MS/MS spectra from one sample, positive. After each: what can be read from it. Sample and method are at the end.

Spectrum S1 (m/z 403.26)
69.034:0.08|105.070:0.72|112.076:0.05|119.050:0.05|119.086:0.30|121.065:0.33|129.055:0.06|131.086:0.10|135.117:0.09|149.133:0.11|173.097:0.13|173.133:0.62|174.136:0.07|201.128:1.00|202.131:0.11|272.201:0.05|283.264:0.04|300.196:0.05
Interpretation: Small ions: 149.133 C11H17+, 131.086 C10H11+, 129.055 C6H9O3+, 121.065 C8H9O+, 119.086 C9H11+, 105.070 C8H9+, 69.034 C4H5O+. Eluted at 37.3 min.

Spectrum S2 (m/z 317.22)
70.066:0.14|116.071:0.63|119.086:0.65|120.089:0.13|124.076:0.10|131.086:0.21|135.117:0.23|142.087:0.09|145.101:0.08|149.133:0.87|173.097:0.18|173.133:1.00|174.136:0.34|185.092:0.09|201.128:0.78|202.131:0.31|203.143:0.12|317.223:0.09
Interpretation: Small ions: 149.133 C11H17+, 124.076 C7H10NO+, 119.086 C9H11+, 116.071 C5H10NO2+, 70.066 C4H8N+. Eluted at 37.4 min.

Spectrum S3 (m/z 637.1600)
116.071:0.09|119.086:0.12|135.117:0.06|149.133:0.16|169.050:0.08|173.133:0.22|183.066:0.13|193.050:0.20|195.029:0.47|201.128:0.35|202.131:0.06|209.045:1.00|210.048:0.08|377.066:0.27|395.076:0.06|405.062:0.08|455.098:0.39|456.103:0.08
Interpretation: Small ions: 149.133 C11H17+, 119.086 C9H11+, 116.071 C5H10NO2+. Eluted at 37.4 min.

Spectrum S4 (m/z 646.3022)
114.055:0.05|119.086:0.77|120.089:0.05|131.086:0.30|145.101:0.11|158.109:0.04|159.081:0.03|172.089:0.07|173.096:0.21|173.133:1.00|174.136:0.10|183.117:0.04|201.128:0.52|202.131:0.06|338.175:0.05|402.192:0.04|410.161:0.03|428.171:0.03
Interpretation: Small ions: 145.101 C11H13+, 131.086 C10H11+, 119.086 C9H11+. Eluted at 37.4 min.

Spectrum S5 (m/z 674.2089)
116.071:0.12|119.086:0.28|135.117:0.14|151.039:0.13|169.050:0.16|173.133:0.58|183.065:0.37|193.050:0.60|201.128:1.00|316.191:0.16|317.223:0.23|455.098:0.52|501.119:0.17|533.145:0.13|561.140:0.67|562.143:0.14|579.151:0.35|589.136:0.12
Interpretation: Small ions: 119.086 C9H11+, 116.071 C5H10NO2+. Eluted at 37.4 min.

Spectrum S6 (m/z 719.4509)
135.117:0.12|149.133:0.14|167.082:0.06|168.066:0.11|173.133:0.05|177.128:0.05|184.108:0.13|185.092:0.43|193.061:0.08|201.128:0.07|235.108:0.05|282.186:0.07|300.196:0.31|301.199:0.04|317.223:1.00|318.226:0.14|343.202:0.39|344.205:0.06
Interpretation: Small ions: 149.133 C11H17+. Eluted at 37.4 min.

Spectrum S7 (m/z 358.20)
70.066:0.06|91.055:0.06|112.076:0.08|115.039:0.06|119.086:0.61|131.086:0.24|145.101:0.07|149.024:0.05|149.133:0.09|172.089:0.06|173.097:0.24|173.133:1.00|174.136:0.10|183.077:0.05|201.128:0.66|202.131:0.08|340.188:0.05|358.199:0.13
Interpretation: Small ions: 149.133 C11H17+, 145.101 C11H13+, 131.086 C10H11+, 119.086 C9H11+, 115.039 C5H7O3+, 112.076 C6H10NO+, 91.055 C7H7+, 70.066 C4H8N+. Eluted at 37.4 min.

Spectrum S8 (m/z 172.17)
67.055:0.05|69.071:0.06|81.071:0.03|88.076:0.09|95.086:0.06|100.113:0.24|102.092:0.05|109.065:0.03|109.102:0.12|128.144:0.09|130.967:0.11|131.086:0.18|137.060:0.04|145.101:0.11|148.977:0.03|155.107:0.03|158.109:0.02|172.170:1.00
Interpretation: Small ions: 128.144 C8H18N+, 102.092 C5H12NO+, 100.113 C6H14N+, 88.076 C4H10NO+, 69.071 C5H9+. Eluted at 37.4 min.

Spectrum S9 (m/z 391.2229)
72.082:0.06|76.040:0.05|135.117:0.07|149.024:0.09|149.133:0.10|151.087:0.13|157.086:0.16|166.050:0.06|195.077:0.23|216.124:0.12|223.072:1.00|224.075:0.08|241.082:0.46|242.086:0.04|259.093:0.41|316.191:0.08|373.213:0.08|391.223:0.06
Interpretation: Small ions: 149.133 C11H17+, 76.040 C2H6NO2+, 72.082 C4H10N+. Eluted at 37.4 min.

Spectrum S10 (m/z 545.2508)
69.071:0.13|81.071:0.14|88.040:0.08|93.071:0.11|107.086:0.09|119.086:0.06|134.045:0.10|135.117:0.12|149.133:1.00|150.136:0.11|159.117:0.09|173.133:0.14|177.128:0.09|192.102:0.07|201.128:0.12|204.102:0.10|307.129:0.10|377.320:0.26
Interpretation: Small ions: 159.117 C12H15+, 149.133 C11H17+, 119.086 C9H11+, 107.086 C8H11+, 93.071 C7H9+, 88.040 C3H6NO2+, 81.071 C6H9+, 69.071 C5H9+. Eluted at 37.4 min.

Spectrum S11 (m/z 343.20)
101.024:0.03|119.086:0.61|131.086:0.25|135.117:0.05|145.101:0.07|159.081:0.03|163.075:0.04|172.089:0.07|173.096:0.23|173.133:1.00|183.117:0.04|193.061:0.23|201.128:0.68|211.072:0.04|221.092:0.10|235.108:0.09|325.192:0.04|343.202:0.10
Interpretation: Small ions: 145.101 C11H13+, 131.086 C10H11+, 119.086 C9H11+. Eluted at 37.4 min.

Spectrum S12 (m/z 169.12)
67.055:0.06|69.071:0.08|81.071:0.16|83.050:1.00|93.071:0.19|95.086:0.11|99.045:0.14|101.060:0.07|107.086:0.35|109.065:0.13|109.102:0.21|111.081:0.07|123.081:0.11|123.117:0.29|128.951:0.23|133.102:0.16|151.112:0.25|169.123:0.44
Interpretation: Small ions: 123.081 C8H11O+, 111.081 C7H11O+, 109.065 C7H9O+, 95.086 C7H11+, 93.071 C7H9+. Eluted at 37.4 min.

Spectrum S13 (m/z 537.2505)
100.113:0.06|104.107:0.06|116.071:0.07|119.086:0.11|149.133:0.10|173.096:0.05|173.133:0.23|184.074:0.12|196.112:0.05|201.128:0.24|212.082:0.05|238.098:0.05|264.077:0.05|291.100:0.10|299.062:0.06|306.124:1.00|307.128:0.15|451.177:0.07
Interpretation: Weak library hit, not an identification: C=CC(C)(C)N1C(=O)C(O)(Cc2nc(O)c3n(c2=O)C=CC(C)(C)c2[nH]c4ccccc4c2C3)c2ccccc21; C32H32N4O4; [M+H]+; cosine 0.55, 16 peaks. Small ions: 149.133 C11H17+, 119.086 C9H11+, 116.071 C5H10NO2+, 104.107 C5H14NO+, 100.113 C6H14N+. Eluted at 37.4 min.

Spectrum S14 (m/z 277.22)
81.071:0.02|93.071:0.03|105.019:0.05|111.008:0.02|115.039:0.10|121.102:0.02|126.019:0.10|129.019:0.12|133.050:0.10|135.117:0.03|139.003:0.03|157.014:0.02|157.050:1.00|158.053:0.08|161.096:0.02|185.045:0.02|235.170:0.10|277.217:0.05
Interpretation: Unknown. Eluted at 37.4 min.

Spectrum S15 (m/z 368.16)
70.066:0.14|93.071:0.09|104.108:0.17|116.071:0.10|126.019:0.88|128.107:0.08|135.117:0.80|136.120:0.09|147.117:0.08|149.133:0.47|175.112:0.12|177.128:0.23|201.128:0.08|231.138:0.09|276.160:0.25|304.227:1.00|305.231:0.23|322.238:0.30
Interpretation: Small ions: 149.133 C11H17+, 147.117 C11H15+, 128.107 C7H14NO+, 126.019 C5H4NO3+, 116.071 C5H10NO2+, 104.108 C5H14NO+, 93.071 C7H9+, 70.066 C4H8N+. Possible markers: 104.108 (choline). Eluted at 37.4 min.

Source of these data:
Organism: Aspergillus aculeatus
Instrument: Q Exactive
Title: FAC-MS A terreus
Keywords: FAC-MS
Accession: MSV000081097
